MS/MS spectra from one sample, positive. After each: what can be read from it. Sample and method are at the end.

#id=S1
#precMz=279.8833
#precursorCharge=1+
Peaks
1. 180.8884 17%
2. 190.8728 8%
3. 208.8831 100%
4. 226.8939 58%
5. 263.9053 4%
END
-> Likely inorganic or metal-containing ion. Retention time: 0.3 min.

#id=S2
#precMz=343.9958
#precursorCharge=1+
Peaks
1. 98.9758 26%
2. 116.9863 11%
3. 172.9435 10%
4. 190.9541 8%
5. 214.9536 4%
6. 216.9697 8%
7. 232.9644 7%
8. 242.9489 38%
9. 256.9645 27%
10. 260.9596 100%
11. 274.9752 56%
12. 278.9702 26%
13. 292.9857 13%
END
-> Likely inorganic or metal-containing ion. Retention time: 1.0 min.

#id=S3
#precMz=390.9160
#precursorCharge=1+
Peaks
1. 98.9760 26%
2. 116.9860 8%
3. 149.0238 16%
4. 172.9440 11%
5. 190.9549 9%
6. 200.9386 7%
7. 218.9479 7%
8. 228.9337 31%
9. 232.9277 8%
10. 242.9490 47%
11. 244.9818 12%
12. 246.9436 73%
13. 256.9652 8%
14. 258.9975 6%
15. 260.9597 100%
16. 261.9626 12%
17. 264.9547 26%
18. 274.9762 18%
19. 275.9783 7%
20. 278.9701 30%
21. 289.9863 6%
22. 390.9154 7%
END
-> Likely inorganic or metal-containing ion. Retention time: 1.0 min.

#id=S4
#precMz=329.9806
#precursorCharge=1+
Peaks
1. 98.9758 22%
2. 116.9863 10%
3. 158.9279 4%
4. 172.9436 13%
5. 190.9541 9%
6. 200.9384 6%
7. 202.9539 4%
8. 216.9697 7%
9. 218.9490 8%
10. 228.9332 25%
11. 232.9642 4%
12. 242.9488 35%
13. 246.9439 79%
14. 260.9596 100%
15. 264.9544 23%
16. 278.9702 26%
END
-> Likely inorganic or metal-containing ion. Retention time: 1.0 min.

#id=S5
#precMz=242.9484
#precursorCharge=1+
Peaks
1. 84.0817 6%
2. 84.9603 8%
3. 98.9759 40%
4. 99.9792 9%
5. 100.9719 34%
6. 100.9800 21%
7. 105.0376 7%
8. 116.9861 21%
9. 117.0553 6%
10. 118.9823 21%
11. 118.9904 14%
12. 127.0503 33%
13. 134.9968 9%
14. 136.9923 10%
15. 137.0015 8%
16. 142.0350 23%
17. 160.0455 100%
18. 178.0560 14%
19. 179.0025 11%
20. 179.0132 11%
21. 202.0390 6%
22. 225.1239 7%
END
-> Unassigned. Retention time: 1.0 min.

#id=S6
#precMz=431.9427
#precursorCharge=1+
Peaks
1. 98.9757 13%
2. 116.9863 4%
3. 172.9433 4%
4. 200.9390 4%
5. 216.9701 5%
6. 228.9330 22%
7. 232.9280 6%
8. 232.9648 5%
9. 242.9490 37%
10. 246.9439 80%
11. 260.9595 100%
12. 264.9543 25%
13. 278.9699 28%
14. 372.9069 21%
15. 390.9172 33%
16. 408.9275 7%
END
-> Main product ions: 390.9172 C15H7Cl3FO3S+, 372.9069 C15H5Cl3FO2S+, 278.9699 C13H5ClFO2S+. Best ion formula, uncertain: C17H10Cl3FNO3S+. Retention time: 1.0 min.

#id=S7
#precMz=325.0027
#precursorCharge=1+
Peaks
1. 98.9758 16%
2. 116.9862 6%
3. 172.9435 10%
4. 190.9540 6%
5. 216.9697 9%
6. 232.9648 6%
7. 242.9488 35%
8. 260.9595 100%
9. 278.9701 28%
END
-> Likely inorganic or metal-containing ion. Retention time: 1.0 min.

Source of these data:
Organism: Mus musculus
Acquired on: Q Exactive
Study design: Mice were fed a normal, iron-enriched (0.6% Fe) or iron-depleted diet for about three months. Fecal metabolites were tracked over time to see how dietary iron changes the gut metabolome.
Time: day 47
Treatment: normal chow diet (control)
Extract: methanol-water (4:1)
Method: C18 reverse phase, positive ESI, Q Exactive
Material: feces
Health: healthy
Data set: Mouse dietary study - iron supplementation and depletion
